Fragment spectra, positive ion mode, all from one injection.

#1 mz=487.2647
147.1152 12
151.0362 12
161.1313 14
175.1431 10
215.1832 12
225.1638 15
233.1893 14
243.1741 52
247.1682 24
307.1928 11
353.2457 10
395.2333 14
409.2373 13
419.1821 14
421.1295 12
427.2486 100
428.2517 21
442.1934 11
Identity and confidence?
Small ions: 161.1313 C12H17+. RT = 320 s

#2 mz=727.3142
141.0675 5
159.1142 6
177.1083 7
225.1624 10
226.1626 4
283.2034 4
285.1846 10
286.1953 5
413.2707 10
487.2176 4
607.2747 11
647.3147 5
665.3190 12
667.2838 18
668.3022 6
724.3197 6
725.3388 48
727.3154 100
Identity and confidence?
Ion formula probably C33H52NaO16+. A better scan would help confirm this. RT = 326 s

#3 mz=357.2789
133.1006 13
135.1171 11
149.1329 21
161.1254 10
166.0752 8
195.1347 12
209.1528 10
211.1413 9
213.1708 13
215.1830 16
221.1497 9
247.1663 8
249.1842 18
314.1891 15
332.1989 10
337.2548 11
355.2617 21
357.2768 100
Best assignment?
Ion formula C24H37O2+; adduct and structure open. RT = 324 s

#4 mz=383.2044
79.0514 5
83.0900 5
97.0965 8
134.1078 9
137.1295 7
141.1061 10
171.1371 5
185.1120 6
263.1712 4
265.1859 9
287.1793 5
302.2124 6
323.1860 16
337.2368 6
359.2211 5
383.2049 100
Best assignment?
Ion formula probably C18H32NaO7+. A better scan would help confirm this. RT = 325 s

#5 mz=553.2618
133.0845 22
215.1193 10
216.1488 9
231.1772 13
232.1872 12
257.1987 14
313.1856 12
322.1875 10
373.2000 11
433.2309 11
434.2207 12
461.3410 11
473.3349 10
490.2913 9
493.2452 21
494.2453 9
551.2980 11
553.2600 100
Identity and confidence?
Precursor loses C6H12O6 to 373.2000. Ion formula probably C26H42NaO11+. A better scan would help confirm this. RT = 329 s

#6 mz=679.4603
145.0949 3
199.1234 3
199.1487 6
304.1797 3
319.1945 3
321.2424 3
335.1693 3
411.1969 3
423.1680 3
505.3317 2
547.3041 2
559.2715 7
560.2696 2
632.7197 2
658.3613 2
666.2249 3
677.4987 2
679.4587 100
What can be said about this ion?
Ion formula probably C33H68NaO12+. This ion alone may not settle the call. RT = 317 s

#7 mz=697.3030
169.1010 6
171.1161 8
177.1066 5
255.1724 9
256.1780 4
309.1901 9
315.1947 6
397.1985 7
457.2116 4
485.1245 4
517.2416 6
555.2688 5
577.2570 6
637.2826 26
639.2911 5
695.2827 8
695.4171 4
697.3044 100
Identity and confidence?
Precursor loses C2H4O2 to 637.2826, C6H12O6 to 517.2416. Ion formula probably C32H50NaO15+. A better scan would help confirm this. RT = 312 s

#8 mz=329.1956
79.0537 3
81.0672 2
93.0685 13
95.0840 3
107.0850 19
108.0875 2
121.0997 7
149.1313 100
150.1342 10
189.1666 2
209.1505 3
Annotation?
Precursor loses C6H12O6 to 149.1313. Ion formula C17H29O6+; adduct and structure open. A better scan would help confirm this. RT = 315 s

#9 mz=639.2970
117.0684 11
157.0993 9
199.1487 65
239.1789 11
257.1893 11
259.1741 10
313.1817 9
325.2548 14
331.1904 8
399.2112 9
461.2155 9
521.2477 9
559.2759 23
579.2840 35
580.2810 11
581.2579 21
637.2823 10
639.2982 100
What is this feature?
Ion formula probably C30H48NaO13+. A better scan would help confirm this. RT = 318 s

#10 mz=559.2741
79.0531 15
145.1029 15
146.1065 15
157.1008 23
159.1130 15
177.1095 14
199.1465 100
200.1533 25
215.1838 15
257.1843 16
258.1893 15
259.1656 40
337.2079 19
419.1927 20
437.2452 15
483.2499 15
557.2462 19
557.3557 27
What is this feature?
Ion formula probably C32H39N4O3S+. A better scan would help confirm this. RT = 318 s.
Possible structures for C32H38N4O3S [M+H]+ (probability): CC(C)c1ccc2c(c1)CCC1C(C)(COC(=O)Cn3cc(CSc4nc5ccccc5o4)nn3)CCCC21C, p=0.15 | none of these, p=0.85

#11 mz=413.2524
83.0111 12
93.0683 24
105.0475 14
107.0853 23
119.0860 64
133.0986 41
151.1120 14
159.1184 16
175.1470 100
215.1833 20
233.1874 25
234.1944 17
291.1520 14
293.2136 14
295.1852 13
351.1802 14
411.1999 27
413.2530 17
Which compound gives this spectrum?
Precursor loses C6H12O6 to 233.1874. Ion formula C22H37O7+; adduct and structure open. RT = 320 s

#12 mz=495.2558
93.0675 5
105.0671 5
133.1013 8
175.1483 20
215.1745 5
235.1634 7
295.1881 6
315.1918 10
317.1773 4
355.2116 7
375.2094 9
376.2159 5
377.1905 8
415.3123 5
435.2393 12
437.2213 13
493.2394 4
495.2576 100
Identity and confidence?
Precursor loses C6H12O6 to 315.1918. Ion formula probably C24H40NaO9+. RT = 320 s

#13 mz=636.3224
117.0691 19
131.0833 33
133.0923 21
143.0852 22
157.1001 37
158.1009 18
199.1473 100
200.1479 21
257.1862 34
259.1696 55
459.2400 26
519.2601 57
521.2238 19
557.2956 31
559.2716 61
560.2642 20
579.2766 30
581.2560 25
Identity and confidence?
Ion formula probably C29H50NO14+. This ion alone may not settle the call. RT = 318 s

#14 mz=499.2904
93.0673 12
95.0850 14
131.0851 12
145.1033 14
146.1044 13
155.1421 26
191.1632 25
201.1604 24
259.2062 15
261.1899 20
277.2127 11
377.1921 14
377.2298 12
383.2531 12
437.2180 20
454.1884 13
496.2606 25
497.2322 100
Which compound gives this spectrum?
Ion formula probably C26H43O9+. A better scan would help confirm this. Much of the strong signal is not assigned to this ion. RT = 330 s

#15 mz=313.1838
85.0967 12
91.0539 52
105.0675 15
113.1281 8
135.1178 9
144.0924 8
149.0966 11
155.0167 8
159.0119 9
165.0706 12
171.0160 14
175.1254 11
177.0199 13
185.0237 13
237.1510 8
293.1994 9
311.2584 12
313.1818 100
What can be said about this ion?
Ion formula probably C17H29O3S+. RT = 312 s

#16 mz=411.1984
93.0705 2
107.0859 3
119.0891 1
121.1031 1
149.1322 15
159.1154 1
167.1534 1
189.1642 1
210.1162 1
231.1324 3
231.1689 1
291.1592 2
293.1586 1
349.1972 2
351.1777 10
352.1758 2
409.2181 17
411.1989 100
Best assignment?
Precursor loses C2H4O2 to 351.1777. Likely formula C19H32O8 ([M+Na]+, ion C19H32NaO8+). RT = 314 s

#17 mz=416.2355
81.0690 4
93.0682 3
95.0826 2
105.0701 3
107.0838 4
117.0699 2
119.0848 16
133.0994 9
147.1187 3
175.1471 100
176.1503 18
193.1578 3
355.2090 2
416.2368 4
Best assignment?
Tentatively Cc1cc(C(C)(C)C)cc(C)c1CN1CCN(c2ccc(S(N)(=O)=O)cc2)CC1 (C23H33N3O2S, [M+H]+). RT = 327 s.
Possible structures for C23H33N3O2S [M+H]+ (probability): Cc1cc(C(C)(C)C)cc(C)c1CN1CCN(c2ccc(S(N)(=O)=O)cc2)CC1, p=0.53 | none of these, p=0.47

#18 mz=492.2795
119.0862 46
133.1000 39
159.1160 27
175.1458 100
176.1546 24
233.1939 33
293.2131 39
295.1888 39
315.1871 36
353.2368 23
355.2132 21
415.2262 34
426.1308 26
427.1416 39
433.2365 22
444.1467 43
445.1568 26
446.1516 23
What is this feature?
Ion formula C23H42NO10+; adduct and structure open. A better scan would help confirm this. Much of the strong signal is not assigned to this ion. RT = 321 s

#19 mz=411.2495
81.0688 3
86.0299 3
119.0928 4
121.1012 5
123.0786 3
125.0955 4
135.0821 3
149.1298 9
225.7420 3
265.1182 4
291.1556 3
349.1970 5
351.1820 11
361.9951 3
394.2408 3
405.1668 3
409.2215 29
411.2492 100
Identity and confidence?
Ion formula probably C24H36NaO4+. A better scan would help confirm this. RT = 309 s

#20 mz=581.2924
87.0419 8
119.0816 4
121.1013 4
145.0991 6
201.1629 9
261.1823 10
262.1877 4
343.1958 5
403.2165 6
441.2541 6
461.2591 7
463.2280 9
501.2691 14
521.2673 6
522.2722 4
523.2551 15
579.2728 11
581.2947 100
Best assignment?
Ion formula probably C28H46NaO11+. RT = 331 s

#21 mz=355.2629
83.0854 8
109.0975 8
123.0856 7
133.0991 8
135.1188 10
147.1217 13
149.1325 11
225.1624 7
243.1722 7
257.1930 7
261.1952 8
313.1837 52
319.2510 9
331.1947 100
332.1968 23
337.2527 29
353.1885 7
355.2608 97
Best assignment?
Precursor loses H2O to 337.2527. Ion formula probably C24H35O2+. Much of the strong signal is not assigned to this ion. RT = 323 s

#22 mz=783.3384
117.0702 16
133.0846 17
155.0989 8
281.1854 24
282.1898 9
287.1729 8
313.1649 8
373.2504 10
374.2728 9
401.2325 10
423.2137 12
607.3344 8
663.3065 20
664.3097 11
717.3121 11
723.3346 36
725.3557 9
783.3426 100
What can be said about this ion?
Ion formula probably C36H56NaO17+. A better scan would help confirm this. RT = 322 s

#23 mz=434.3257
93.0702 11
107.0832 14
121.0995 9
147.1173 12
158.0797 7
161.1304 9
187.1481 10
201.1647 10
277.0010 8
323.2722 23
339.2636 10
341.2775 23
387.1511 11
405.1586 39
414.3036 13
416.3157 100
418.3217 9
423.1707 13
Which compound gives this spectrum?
Precursor loses H2O to 416.3157. [M+H]+ of C26H43NO4; probably Glycolithocholic acid, CC(CCC(=O)NCC(=O)O)C1CCC2C3CCC4CC(O)CCC4(C)C3CCC12C or a near isomer. RT = 319 s.
Possible structures for C26H43NO4 [M+H]+ (probability): Glycolithocholic acid, CC(CCC(=O)NCC(=O)O)C1CCC2C3CCC4CC(O)CCC4(C)C3CCC12C, p=0.25 | none of these, p=0.75

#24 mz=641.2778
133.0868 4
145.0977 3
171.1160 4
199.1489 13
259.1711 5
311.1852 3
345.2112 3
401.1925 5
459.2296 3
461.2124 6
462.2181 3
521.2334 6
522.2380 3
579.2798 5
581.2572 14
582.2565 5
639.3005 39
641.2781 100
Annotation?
Precursor loses C2H4O2 to 581.2572, C6H12O6 to 461.2124. Ion formula probably C29H46NaO14+. A better scan would help confirm this. RT = 317 s

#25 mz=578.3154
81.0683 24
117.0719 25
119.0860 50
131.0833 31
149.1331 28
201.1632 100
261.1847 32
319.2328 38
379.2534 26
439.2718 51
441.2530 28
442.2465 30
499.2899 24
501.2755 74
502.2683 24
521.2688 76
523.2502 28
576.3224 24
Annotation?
Ion formula probably C27H48NO12+. A better scan would help confirm this. RT = 329 s

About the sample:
Organism or sample type: Homo sapiens
Instrument: maXis impact HD
Method: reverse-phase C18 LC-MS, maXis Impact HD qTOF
Extract: 90% ethanol-water
Material: stool (fecal swab)
Title: American Gut Phase 1 - Metabolomics
Repository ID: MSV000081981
